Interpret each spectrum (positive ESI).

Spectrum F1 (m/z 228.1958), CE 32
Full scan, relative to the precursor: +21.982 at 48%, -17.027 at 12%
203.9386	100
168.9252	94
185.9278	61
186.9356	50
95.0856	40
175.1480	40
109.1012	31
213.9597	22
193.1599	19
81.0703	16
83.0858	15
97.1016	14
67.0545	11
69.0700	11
Composition C13H26NO2+; not identified further. Much of the strong signal is not assigned to this ion. It comes off at 12.6 min.

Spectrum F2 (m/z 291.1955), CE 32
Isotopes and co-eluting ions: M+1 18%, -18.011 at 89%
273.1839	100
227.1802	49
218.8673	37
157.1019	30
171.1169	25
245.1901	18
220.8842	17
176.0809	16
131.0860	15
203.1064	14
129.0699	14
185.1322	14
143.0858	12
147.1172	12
Composition C18H27O3+; not identified further. It comes off at 12.6 min.
Peak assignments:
129.0699 = C10H9+
131.0860 = C10H11+
143.0858 = C11H11+
147.1172 = C11H15+
157.1019 = C12H13+
171.1169 = C13H15+
185.1322 = C14H17+
203.1064 = C13H15O2+ (C5H12O lost)
227.1802 = C17H23+ (CH2O2 + H2O lost)
245.1901 = C17H25O+ (CH2O2 lost)

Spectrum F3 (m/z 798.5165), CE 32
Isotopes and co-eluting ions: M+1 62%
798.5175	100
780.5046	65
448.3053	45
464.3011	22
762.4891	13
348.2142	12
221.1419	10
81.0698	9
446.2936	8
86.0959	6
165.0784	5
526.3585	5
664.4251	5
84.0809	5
Losses from the precursor: H2O to 780.5046. By mass alone: 84.0809 C5H10N+, 81.0698 C6H9+. It comes off at 12.6 min.

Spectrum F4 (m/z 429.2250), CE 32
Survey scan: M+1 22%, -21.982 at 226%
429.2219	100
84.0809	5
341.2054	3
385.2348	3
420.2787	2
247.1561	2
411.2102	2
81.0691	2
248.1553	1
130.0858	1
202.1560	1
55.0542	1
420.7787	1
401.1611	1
Losses from the precursor: CO2 to 385.2348. By mass alone: 84.0809 C5H10N+, 55.0542 C4H7+. It comes off at 12.6 min.

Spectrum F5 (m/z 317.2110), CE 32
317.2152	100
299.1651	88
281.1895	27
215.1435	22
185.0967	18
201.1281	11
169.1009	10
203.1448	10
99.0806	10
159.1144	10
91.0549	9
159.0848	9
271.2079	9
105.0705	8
Losses from the precursor: 2 H2O to 281.1895. By mass alone: 169.1009 C13H13+, 105.0705 C8H9+, 99.0806 C6H11O+. The spectrum may be mixed. It comes off at 12.6 min.

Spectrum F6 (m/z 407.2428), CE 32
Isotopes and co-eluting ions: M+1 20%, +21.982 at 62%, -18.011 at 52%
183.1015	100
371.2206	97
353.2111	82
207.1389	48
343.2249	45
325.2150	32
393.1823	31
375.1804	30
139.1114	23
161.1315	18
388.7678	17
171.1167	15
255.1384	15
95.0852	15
Ion C23H35O6+, likely [M+H]+ of C23H34O6; structure open. It comes off at 12.6 min.

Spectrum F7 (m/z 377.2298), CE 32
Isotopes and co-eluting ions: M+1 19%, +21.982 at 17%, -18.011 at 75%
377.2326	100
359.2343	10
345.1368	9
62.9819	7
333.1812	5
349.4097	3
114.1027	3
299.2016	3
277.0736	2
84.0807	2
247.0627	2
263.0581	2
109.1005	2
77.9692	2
By mass alone: 114.1027 C5H12N3+, 84.0807 C5H10N+. It comes off at 12.7 min.

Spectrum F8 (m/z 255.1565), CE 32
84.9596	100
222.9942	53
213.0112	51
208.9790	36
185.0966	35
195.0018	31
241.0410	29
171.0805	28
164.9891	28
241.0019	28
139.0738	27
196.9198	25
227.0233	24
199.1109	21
No confident match or formula. The spectrum may be mixed. It comes off at 12.7 min.

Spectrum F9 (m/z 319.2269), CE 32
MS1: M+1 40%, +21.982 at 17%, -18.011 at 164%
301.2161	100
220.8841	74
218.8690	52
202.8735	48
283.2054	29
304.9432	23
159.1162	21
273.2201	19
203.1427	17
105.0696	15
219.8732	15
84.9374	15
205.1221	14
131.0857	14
Losses from the precursor: H2O to 301.2161, 2 H2O to 283.2054. By mass alone: 131.0857 C10H11+, 105.0696 C8H9+. It comes off at 12.7 min.

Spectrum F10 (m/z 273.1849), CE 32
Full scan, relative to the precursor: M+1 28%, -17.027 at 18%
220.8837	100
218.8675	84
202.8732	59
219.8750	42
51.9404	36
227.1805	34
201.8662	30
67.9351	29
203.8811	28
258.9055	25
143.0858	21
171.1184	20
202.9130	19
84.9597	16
Composition C18H25O2+; not identified further. Another ion of the same compound would help confirm this. Much of the strong signal is not assigned to this ion. It comes off at 12.7 min.

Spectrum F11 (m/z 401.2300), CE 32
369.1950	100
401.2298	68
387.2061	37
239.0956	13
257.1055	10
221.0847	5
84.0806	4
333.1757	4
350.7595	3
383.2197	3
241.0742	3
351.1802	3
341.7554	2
Best ion formula, uncertain: C22H34NaO5+. A better scan would help confirm this. Much of the strong signal is not assigned to this ion. The spectrum may be mixed. It comes off at 12.7 min.

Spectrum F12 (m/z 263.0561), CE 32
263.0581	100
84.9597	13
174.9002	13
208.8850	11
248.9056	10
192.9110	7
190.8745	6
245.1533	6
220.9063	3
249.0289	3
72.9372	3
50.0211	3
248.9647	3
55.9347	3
Reads as inorganic or metal-containing ion. It comes off at 12.7 min.

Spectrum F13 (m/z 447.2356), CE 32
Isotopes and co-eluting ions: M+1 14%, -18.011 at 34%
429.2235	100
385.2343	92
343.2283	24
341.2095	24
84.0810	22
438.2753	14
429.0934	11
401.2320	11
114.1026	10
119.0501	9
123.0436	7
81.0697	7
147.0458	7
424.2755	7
Ranked ion formulas (unconfirmed): C21H31N6O5+ (55% of fragment height). By mass alone: 114.1026 C5H12N3+, 84.0810 C5H10N+, 81.0697 C6H9+. It comes off at 12.7 min.

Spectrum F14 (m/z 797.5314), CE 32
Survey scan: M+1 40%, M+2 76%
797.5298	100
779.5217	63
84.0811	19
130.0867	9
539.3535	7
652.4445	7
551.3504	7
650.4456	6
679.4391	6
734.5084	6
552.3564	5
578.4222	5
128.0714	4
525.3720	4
Losses from the precursor: H2O to 779.5217. By mass alone: 130.0867 C6H12NO2+, 84.0811 C5H10N+. It comes off at 12.7 min.

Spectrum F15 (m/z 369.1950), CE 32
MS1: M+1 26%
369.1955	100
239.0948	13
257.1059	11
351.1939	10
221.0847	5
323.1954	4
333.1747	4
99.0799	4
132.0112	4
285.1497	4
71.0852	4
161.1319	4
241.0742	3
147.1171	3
Losses from the precursor: 2 H2O to 333.1747. By mass alone: 147.1171 C11H15+, 71.0852 C5H11+. It comes off at 12.7 min.

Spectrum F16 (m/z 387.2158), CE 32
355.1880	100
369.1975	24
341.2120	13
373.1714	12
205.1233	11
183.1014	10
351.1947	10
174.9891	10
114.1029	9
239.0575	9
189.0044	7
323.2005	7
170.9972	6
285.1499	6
Best ion formula, uncertain: C21H32NaO5+. A better scan would help confirm this. The spectrum may be mixed. It comes off at 12.7 min.
Peak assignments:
183.1014 = C10H15O3+
205.1233 = C13H17O2+
355.1880 = C20H28NaO4+ (CH4O lost)

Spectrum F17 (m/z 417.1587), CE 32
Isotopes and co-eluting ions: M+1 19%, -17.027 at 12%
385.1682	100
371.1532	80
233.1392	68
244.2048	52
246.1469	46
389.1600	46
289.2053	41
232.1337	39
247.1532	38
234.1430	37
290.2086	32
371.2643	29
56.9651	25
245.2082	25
Losses from the precursor: CH2O2 to 371.1532. It comes off at 12.7 min.

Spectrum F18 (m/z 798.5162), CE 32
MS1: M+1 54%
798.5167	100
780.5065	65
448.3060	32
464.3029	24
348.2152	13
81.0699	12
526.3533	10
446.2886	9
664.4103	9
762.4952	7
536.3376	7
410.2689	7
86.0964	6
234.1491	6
Losses from the precursor: H2O to 780.5065, 2 H2O to 762.4952. By mass alone: 86.0964 C5H12N+, 81.0699 C6H9+. It comes off at 12.7 min.

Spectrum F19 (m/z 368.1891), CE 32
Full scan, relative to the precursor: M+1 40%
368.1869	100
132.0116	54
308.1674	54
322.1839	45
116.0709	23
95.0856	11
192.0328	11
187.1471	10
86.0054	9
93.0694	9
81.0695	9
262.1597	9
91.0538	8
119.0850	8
Ranked ion formulas (unconfirmed): C19H30NO4S+ (72% of fragment height). If right, neutral C19H29NO4S, [M+H]+. Assuming C19H30NO4S+: peaks explained: 322.1839 C18H28NO2S+, 308.1674 C17H26NO2S+, 262.1597 C19H20N+, 192.0328 C6H10NO4S+, 132.0116 C4H6NO2S+, 119.0850 C9H11+, 116.0709 C5H10NO2+, 95.0856 C7H11+, 93.0694 C7H9+, 91.0538 C7H7+, 86.0054 C3H4NS+, 81.0695 C6H9+. Losses from the precursor: CH2O2 to 322.1839, C2H4O2 to 308.1674. It comes off at 12.7 min.

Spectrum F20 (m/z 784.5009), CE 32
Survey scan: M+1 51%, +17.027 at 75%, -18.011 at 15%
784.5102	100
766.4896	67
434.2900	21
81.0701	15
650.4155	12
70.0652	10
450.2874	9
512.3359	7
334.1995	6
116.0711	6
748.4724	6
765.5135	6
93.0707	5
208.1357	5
Losses from the precursor: H2O to 766.4896. By mass alone: 116.0711 C5H10NO2+, 81.0701 C6H9+, 70.0652 C4H8N+. It comes off at 12.7 min.

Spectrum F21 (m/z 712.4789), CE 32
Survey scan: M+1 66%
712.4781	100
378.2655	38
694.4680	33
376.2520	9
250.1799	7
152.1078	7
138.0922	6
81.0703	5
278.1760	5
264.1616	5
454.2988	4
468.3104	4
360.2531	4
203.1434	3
Best ion formula, uncertain: C42H66NO8+. It comes off at 12.7 min.
Peak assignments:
81.0703 = C6H9+
138.0922 = C8H12NO+
152.1078 = C9H14NO+
203.1434 = C14H19O+
250.1799 = C15H24NO2+
278.1760 = C16H24NO3+
360.2531 = C22H34NO3+
378.2655 = C22H36NO4+
468.3104 = C29H42NO4+
694.4680 = C42H64NO7+ (H2O lost)
712.4781 = C42H66NO8+ precursor
Structure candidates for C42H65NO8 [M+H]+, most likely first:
0.24 C=C1CCCC(=O)C2(CCC(C)CN)CCC(C3CC(C)C(=O)O3)=C(C)C2C=C(C)C(O)CC2OC3(CCC4(OC(CCC4(C)O)C1)O3)CC2C
0.76 not listed

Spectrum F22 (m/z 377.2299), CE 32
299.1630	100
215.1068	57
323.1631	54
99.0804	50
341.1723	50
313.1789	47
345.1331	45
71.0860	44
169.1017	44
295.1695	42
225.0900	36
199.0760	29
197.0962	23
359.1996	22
Best ion formula, uncertain: C20H34NaO5+. The spectrum may be mixed. It comes off at 12.7 min.

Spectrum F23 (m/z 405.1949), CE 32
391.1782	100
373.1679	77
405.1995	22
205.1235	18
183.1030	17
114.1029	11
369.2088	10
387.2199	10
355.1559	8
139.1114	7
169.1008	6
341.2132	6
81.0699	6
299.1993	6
Losses from the precursor: CH4O to 373.1679. By mass alone: 169.1008 C13H13+, 139.1114 C9H15O+, 114.1029 C5H12N3+, 81.0699 C6H9+. The spectrum may be mixed. It comes off at 12.8 min.

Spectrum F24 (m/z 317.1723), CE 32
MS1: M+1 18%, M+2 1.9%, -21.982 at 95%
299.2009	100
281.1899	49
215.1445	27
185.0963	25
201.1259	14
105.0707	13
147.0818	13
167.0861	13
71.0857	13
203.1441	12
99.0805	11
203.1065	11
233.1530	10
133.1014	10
By mass alone: 133.1014 C10H13+, 99.0805 C6H11O+, 71.0857 C5H11+. It comes off at 12.8 min.

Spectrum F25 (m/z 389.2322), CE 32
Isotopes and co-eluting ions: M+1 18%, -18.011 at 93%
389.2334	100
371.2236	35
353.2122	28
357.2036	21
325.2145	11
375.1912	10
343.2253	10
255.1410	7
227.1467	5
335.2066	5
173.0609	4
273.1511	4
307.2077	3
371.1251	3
Composition C23H33O5+; not identified further. It comes off at 12.8 min.

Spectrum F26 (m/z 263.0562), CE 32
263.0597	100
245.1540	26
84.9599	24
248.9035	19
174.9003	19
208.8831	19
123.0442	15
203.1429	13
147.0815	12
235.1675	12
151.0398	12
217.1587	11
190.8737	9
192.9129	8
Reads as inorganic or metal-containing ion. A better scan would help confirm this. It comes off at 12.8 min.

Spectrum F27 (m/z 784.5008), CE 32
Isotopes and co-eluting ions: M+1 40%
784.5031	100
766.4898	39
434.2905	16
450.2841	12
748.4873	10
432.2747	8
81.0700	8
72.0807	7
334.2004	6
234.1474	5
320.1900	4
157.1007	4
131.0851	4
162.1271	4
Best ion formula, uncertain: C45H70NO10+. A better scan would help confirm this. It comes off at 12.8 min.
Peak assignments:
72.0807 = C4H10N+
81.0700 = C6H9+
131.0851 = C10H11+
157.1007 = C12H13+
162.1271 = C11H16N+
432.2747 = C25H38NO5+
434.2905 = C25H40NO5+
450.2841 = C25H40NO6+
766.4898 = C45H68NO9+ (H2O lost)
784.5031 = C45H70NO10+ precursor

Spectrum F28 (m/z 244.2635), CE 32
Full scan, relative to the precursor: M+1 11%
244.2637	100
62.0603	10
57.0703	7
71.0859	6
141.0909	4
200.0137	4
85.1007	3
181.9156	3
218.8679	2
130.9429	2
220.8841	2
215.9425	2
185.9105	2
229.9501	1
Ion C15H34NO+, likely [M+H]+ of C15H33NO; structure open. It comes off at 12.8 min.

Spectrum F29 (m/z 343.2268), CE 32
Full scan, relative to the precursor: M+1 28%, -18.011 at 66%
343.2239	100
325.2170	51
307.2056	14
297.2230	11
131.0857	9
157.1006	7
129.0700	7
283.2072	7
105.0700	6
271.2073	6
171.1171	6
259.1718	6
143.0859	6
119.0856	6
Ranked ion formulas (unconfirmed): C22H31O3+ (55% of fragment height). Assuming C22H31O3+: assigned ions: 325.2170 C22H29O2+, 307.2056 C22H27O+, 171.1171 C13H15+, 157.1006 C12H13+, 143.0859 C11H11+, 131.0857 C10H11+, 129.0700 C10H9+, 119.0856 C9H11+, 105.0700 C8H9+. Losses from the precursor: H2O to 325.2170, 2 H2O to 307.2056. It comes off at 12.8 min.

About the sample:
Sample origin: Homo sapiens
MS platform: Thermo Q Exactive HF-X Orbitrap
Sample: birth outcome: Live birth; clinical group: low semen quality; material: seminal plasma; seminal quality: LSQ; chromatography: Reversed phase; Acquity UPLC HSS T3 C18 (100 x 2.1mm, 1.8um)
Data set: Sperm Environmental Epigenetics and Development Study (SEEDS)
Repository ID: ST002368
